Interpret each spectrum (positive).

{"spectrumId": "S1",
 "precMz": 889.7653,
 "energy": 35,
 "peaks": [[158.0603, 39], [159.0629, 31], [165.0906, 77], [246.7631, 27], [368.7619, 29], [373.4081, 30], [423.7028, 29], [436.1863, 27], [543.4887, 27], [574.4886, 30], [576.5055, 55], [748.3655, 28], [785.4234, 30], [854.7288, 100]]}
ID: Ion formula probably C55H102NO7+. The selected precursor is its M+1 isotope peak. tR 10.1 min.

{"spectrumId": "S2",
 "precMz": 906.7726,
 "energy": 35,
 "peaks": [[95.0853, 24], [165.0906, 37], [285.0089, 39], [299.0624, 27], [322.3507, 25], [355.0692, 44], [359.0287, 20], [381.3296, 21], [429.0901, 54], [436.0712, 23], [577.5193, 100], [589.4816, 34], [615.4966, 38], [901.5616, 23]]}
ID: Ion formula probably C55H104NO8+. A better scan would help confirm this. The spectrum may be mixed. tR 10.1 min.

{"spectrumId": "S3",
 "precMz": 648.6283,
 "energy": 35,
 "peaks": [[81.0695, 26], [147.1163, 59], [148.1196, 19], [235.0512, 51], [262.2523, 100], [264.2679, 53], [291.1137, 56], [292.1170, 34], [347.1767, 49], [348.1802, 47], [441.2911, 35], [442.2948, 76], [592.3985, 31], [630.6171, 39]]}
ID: Probably Cer 42:2;O2, C42H81NO3, as [M+H]+. The spectrum may be mixed. tR 10.1 min.

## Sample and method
Sample origin: Homo sapiens
MS platform: Obitrap ID-X Tribrid
Study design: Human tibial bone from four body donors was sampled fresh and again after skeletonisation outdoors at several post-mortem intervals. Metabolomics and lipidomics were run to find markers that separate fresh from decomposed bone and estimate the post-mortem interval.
Sample: method: reversed-phase C18, positive ESI, lipidomics; material: tibial bone; decomposition stage: Skeletonised; clinical group: deceased body donor; time: 219 days post-mortem
Dataset: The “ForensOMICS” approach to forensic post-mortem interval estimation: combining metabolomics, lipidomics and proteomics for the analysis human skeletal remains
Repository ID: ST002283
